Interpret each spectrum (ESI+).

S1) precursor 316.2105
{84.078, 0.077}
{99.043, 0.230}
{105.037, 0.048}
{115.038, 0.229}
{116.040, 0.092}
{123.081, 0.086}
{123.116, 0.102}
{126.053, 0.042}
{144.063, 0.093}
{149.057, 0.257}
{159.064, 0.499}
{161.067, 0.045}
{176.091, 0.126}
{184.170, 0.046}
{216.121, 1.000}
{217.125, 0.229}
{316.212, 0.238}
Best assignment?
[M+H]+ of C16H29NO5; best candidate, uncertain: COC(=O)CCC(=O)OCCN1C(C)(C)CC(O)CC1(C)C. Retention time: 1.5 min.
Candidates for C16H29NO5 [M+H]+, with the chance of each: 0.51 COC(=O)CCC(=O)OCCN1C(C)(C)CC(O)CC1(C)C; 0.06 C=C(CC(=O)OC)OOCCN1C(C)(C)CC(O)CC1(C)C; 0.03 COC(=O)CCC(=O)OCCN1C(C)(C)CCC(O)C1(C)C; 0.40 other
Assigned peaks: m/z 99.043 C5H7O2+; m/z 115.038 C5H7O3+; m/z 123.081 C8H11O+; m/z 123.116 C9H15+; m/z 159.064 C7H11O4+; m/z 176.091 C7H14NO4+; m/z 184.170 C11H22NO+; m/z 216.121 C10H18NO4+; m/z 316.212 precursor

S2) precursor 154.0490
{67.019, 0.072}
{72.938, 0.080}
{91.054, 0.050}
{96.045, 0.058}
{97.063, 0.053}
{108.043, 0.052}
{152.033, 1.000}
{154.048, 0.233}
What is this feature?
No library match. Formula candidates: C7H8NO3+, score 0.79. If right, neutral C7H7NO3, [M+H]+. If C7H8NO3+: assigned ions: 96.045 C5H6NO+, 67.019 C4H3O+. Retention time: 1.7 min.

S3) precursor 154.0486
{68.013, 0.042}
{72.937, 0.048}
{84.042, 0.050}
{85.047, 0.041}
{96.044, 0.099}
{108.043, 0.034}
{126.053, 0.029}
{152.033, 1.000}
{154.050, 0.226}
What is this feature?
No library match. Formula candidates: C7H8NO3+, score 0.80. If right, neutral C7H7NO3, [M+H]+. If C7H8NO3+: peaks explained: 96.044 C5H6NO+, 68.013 C3H2NO+. Retention time: 1.7 min.

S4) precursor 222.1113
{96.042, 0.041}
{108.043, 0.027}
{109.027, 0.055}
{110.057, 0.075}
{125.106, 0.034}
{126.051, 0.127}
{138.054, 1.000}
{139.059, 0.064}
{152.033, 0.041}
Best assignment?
Best ion formula, uncertain: C12H16NO3+. This scan alone may not settle the call. Retention time: 2.7 min.
Assigned peaks: m/z 109.027 C6H5O2+; m/z 138.054 C7H8NO2+; m/z 152.033 C7H6NO3+

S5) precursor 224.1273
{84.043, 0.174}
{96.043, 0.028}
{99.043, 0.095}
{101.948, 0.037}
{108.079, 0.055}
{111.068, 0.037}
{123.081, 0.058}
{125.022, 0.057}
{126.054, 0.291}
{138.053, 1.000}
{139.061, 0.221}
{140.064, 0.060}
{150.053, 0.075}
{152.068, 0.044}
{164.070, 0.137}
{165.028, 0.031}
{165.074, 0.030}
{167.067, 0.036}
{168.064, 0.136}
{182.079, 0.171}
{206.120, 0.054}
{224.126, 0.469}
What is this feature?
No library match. Formula: undetermined. Precursor loses C3H6 to 182.079, C4H8 to 168.064. Small ions: 123.081 C8H11O+. Retention time: 2.8 min.

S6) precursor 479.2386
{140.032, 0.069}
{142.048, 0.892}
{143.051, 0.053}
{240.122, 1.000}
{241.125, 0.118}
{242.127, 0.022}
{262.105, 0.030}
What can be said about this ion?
Ion formula C24H35N2O8+; adduct and structure open. Another ion of the same compound would help confirm this. Retention time: 3.2 min.

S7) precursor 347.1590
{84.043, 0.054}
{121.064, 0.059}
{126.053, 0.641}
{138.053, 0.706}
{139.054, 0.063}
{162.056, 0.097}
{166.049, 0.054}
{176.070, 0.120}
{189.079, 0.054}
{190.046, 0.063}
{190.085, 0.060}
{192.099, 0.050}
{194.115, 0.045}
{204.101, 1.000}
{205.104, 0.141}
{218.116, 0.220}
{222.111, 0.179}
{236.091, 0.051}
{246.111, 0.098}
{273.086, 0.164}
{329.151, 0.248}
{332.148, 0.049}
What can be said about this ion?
Ion C18H23N2O5+, likely [M+H]+ of C18H22N2O5; structure open. Retention time: 3.3 min.
Assigned peaks: m/z 84.043 C4H6NO+; m/z 121.064 C8H9O+; m/z 162.056 C9H8NO2+; m/z 166.049 C8H8NO3+; m/z 176.070 C10H10NO2+; m/z 190.085 C11H12NO2+; m/z 204.101 C12H14NO2+; m/z 218.116 C13H16NO2+; m/z 222.111 C12H16NO3+; m/z 236.091 C12H14NO4+; m/z 246.111 C14H16NO3+; m/z 273.086 C14H13N2O4+; m/z 329.151 C18H21N2O4+

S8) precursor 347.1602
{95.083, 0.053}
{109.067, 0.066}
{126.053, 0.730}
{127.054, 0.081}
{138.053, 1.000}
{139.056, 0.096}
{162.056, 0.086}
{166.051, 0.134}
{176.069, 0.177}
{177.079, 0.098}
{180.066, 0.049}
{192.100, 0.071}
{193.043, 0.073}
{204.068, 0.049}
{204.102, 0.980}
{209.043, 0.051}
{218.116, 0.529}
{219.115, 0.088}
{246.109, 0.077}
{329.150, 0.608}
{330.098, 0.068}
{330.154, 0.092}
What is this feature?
Ion C18H23N2O5+, likely [M+H]+ of C18H22N2O5; structure open. Retention time: 3.3 min.
Assigned peaks: m/z 138.053 C7H8NO2+; m/z 176.069 C10H10NO2+; m/z 180.066 C9H10NO3+; m/z 192.100 C11H14NO2+; m/z 204.102 C12H14NO2+; m/z 209.043 C10H9O5+; m/z 218.116 C13H16NO2+; m/z 219.115 C17H15+; m/z 329.150 C18H21N2O4+

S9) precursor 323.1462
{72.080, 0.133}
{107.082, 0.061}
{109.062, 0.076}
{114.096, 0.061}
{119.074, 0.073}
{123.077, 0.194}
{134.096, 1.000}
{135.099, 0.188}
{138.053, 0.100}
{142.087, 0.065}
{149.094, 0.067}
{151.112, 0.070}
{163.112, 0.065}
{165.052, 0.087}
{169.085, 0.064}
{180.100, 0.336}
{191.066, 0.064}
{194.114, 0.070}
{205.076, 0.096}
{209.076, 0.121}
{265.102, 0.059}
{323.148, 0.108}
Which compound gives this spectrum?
Best ion formula, uncertain: C17H23O6+. This scan alone may not settle the call. Much of the strong signal is not assigned to this ion. Retention time: 3.4 min.

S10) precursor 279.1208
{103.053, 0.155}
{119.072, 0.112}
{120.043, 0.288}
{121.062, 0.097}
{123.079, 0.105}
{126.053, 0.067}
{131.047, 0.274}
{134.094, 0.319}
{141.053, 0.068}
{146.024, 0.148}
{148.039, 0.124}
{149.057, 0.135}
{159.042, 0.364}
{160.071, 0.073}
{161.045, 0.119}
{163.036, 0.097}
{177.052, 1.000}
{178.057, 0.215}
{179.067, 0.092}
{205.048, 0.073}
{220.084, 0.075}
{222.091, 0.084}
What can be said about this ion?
Best ion formula, uncertain: C15H19O5+. This scan alone may not settle the call. Much of the strong signal is not assigned to this ion. Retention time: 3.6 min.

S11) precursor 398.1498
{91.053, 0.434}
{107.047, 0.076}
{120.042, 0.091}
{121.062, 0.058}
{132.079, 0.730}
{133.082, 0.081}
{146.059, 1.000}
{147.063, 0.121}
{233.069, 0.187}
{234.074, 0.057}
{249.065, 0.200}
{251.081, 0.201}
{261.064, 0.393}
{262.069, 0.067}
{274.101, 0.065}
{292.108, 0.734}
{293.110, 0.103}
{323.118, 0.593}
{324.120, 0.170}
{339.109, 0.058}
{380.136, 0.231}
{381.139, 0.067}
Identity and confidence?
Likely benzomalvin E, CN1C(=O)c2ccccc2-n2c(nc3ccccc3c2=O)C1C(O)c1ccccc1 (C24H19N3O3, [M+H]+). Retention time: 3.8 min.
Candidates for C24H19N3O3 [M+H]+, with the chance of each: 0.72 benzomalvin E, CN1C(=O)c2ccccc2-n2c(nc3ccccc3c2=O)C1C(O)c1ccccc1; 0.28 other
Assigned peaks: m/z 91.053 C7H7+ benzyl/tropylium; m/z 121.062 C3H9N2O3+; m/z 146.059 C9H8NO+; m/z 233.069 C15H9N2O+; m/z 249.065 C15H9N2O2+; m/z 251.081 C15H11N2O2+; m/z 261.064 C16H9N2O2+; m/z 292.108 C17H14N3O2+ from *C1c2nc3ccccc3c(=O)n2-c2ccccc2C(=O)N1C; m/z 323.118 C22H15N2O+; m/z 380.136 C24H18N3O2+

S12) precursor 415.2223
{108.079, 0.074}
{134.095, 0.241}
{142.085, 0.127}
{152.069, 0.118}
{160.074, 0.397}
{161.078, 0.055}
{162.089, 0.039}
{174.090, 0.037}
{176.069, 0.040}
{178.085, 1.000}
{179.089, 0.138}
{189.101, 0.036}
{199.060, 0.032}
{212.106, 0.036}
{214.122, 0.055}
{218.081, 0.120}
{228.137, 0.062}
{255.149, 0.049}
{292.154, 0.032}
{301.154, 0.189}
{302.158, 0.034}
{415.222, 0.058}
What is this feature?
Ion C23H31N2O5+, likely [M+H]+ of C23H30N2O5; structure open. Retention time: 4.0 min.
Assigned peaks: m/z 134.095 C9H12N+; m/z 152.069 C8H10NO2+; m/z 160.074 C10H10NO+; m/z 178.085 C10H12NO2+; m/z 214.122 C14H16NO+; m/z 218.081 C12H12NO3+; m/z 228.137 C15H18NO+; m/z 255.149 C16H19N2O+; m/z 301.154 C17H21N2O3+; m/z 415.222 precursor

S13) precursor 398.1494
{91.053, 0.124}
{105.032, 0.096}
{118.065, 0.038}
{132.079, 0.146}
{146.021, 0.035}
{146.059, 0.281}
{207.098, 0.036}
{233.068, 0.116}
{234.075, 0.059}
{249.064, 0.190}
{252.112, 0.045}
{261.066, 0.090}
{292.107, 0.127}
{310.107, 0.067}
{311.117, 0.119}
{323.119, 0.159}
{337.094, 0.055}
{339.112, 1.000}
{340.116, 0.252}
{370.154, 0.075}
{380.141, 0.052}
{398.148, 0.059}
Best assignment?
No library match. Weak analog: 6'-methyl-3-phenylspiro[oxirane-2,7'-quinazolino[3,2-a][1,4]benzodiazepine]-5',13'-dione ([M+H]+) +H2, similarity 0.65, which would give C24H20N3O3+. Formula: undetermined. Precursor loses C2H5NO2 to 323.119. Retention time: 4.1 min.

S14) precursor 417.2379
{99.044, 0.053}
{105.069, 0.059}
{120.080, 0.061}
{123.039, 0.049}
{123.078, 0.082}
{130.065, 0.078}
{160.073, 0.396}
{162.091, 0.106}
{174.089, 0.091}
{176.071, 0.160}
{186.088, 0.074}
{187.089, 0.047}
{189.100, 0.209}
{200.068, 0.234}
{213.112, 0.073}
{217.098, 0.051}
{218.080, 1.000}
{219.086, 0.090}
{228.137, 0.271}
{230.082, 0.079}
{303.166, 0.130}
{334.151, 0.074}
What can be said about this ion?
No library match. Formula: undetermined. Small ions: 130.065 C9H8N+, 120.080 C8H10N+. Retention time: 4.1 min.

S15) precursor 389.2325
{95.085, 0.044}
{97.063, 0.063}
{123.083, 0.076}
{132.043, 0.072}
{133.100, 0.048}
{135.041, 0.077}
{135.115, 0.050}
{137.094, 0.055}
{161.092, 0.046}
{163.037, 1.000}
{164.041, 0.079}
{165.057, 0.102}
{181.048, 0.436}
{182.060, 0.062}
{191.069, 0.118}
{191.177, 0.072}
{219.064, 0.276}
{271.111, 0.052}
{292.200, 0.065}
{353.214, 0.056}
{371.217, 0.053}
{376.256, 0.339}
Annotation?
Best ion formula, uncertain: C23H33O5+. This scan alone may not settle the call. Much of the strong signal is not assigned to this ion. Retention time: 4.4 min.

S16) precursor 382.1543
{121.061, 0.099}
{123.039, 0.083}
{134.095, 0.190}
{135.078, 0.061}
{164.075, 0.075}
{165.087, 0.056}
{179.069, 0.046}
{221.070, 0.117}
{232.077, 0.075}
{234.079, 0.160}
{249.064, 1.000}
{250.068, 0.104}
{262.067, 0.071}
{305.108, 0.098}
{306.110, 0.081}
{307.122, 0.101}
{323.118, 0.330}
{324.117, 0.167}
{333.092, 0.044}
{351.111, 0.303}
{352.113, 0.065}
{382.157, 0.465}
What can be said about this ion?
Likely Benzomalvin-A, CN1C(=O)c2ccccc2-n2c(nc3ccccc3c2=O)C1Cc1ccccc1 (C24H19N3O2, [M+H]+). Retention time: 4.6 min.
Candidates for C24H19N3O2 [M+H]+, with the chance of each: 0.82 Benzomalvin-A, CN1C(=O)c2ccccc2-n2c(nc3ccccc3c2=O)C1Cc1ccccc1; 0.18 other
Assigned peaks: m/z 221.070 C14H9N2O+; m/z 249.064 C15H9N2O2+; m/z 305.108 C22H13N2+; m/z 307.122 C22H15N2+; m/z 323.118 C22H15N2O+; m/z 351.111 C23H15N2O2+; m/z 382.157 precursor

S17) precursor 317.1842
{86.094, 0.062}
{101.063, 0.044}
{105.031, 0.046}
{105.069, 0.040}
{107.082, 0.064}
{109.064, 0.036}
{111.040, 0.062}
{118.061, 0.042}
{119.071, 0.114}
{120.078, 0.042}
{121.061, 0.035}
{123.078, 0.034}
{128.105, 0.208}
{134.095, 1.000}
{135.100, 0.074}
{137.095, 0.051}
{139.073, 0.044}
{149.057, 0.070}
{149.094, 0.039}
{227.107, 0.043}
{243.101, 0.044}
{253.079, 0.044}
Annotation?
Best ion formula, uncertain: C18H25N2O3+. Retention time: 4.6 min.
Candidates for C18H26N2O4 [M+H-H2O]+, with the chance of each: 0.34 Simplicilliumtide H, CCC(C)C(NC(C)=O)C(=O)N(C)C(Cc1ccccc1)C(=O)O; 0.06 CC(=O)NC(CC(C)C)C(=O)N(C)C(Cc1ccccc1)C(=O)O (in silico); 0.60 other
Assigned peaks: m/z 105.069 C8H9+; m/z 107.082 C3H11N2O2+; m/z 137.095 C9H13O+; m/z 227.107 C15H15O2+; m/z 243.101 C15H15O3+

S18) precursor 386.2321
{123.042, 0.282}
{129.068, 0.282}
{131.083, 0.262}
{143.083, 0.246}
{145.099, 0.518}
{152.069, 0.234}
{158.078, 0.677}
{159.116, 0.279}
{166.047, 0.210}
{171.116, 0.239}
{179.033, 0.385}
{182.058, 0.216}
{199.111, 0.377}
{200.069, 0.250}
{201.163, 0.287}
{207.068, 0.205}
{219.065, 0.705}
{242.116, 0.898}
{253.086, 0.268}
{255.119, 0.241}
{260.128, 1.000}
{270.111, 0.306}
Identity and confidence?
Ion C23H32NO4+, likely [M+H]+ of C23H31NO4; structure open. Retention time: 4.7 min.
Assigned peaks: m/z 152.069 C8H10NO2+; m/z 159.116 C12H15+; m/z 171.116 C13H15+; m/z 179.033 C9H7O4+; m/z 199.111 C14H15O+; m/z 200.069 C12H10NO2+; m/z 201.163 C15H21+; m/z 219.065 C12H11O4+; m/z 242.116 C15H16NO2+; m/z 260.128 C15H18NO3+; m/z 270.111 C16H16NO3+

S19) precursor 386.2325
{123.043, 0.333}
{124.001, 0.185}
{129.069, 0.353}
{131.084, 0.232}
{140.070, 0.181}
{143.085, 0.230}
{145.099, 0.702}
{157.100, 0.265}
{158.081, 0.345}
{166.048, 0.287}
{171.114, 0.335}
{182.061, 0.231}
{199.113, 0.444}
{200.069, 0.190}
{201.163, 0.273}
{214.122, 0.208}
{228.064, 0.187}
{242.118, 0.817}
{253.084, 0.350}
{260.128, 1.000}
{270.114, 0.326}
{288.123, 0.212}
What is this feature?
Ion C23H32NO4+, likely [M+H]+ of C23H31NO4; structure open. Retention time: 4.7 min.
Assigned peaks: m/z 129.069 C10H9+; m/z 131.084 C10H11+; m/z 140.070 C7H10NO2+; m/z 143.085 C11H11+; m/z 157.100 C12H13+; m/z 158.081 C7H12NO3+; m/z 166.048 C8H8NO3+; m/z 182.061 C12H8NO+; m/z 199.113 C14H15O+; m/z 200.069 C12H10NO2+; m/z 201.163 C15H21+; m/z 214.122 C14H16NO+; m/z 228.064 C13H10NO3+; m/z 242.118 C15H16NO2+; m/z 260.128 C15H18NO3+; m/z 270.114 C16H16NO3+; m/z 288.123 C16H18NO4+

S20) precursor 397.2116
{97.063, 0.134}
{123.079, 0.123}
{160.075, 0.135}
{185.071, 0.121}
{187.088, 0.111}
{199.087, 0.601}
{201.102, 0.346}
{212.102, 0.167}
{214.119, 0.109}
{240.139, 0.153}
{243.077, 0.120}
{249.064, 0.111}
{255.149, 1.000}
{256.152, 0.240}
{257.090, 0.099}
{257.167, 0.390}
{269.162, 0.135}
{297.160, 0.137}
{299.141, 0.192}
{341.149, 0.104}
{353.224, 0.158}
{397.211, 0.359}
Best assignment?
Best ion formula, uncertain: C23H29N2O4+. Retention time: 4.9 min.
Assigned peaks: m/z 97.063 C6H9O+; m/z 123.079 C8H11O+; m/z 160.075 C10H10NO+; m/z 185.071 C11H9N2O+; m/z 199.087 C12H11N2O+; m/z 201.102 C12H13N2O+; m/z 240.139 C16H18NO+; m/z 243.077 C13H11N2O3+; m/z 255.149 C16H19N2O+; m/z 257.090 C14H13N2O3+; m/z 297.160 C18H21N2O2+; m/z 299.141 C22H19O+; m/z 341.149 C19H21N2O4+; m/z 353.224 C22H29N2O2+; m/z 397.211 precursor

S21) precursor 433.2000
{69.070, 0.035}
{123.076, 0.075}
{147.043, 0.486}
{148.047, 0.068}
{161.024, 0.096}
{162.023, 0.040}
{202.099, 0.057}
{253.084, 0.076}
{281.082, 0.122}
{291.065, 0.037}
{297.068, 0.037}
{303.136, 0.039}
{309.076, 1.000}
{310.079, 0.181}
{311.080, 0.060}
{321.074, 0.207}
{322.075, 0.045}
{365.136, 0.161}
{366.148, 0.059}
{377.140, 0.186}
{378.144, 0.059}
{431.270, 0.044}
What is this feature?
Ion C27H29O5+, likely [M+H]+ of C27H28O5; structure open. This scan alone may not settle the call. Retention time: 5.0 min.
Candidates for C27H28O5 [M+H]+, with the chance of each: 0.37 aspulvinone H, CC(C)=CCc1cc(C=C2OC(=O)C(c3ccc(O)c(CC=C(C)C)c3)=C2O)ccc1O; 0.63 other
Assigned peaks: m/z 147.043 C9H7O2+; m/z 161.024 C9H5O3+; m/z 253.084 C16H13O3+; m/z 281.082 C17H13O4+; m/z 309.076 C18H13O5+; m/z 321.074 C19H13O5+; m/z 365.136 C22H21O5+; m/z 377.140 C23H21O5+

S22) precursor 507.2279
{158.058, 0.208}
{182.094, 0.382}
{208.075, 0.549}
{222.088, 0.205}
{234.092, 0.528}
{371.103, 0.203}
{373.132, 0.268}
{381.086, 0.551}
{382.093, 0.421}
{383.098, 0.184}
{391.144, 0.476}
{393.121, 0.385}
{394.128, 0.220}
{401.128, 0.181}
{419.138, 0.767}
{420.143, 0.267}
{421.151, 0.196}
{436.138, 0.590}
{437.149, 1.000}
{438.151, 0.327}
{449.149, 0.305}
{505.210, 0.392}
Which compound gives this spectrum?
Likely Asperphenamate, O=C(NC(COC(=O)C(Cc1ccccc1)NC(=O)c1ccccc1)Cc1ccccc1)c1ccccc1 (C32H30N2O4, [M+H]+). This scan alone may not settle the call. Retention time: 5.1 min.
Candidates for C32H30N2O4 [M+H]+, with the chance of each: 0.76 Asperphenamate, O=C(NC(COC(=O)C(Cc1ccccc1)NC(=O)c1ccccc1)Cc1ccccc1)c1ccccc1; 0.24 other
Assigned peaks: m/z 208.075 C14H10NO+; m/z 234.092 C16H12NO+; m/z 371.103 C22H15N2O4+; m/z 373.132 C26H17N2O+; m/z 381.086 C23H13N2O4+; m/z 393.121 C25H17N2O3+; m/z 419.138 C27H19N2O3+; m/z 421.151 C27H21N2O3+; m/z 437.149 C27H21N2O4+; m/z 449.149 C28H21N2O4+

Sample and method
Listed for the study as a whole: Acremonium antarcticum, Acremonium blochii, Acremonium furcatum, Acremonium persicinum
Acquired on: impact HD
Preparation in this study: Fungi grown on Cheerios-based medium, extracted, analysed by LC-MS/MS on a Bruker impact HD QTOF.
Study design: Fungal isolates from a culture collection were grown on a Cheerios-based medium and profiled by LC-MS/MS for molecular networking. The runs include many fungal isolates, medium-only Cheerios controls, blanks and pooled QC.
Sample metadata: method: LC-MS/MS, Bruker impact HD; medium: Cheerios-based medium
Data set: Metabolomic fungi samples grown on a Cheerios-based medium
Tags: Metabolomic, fungi, Microbes, Cheerios
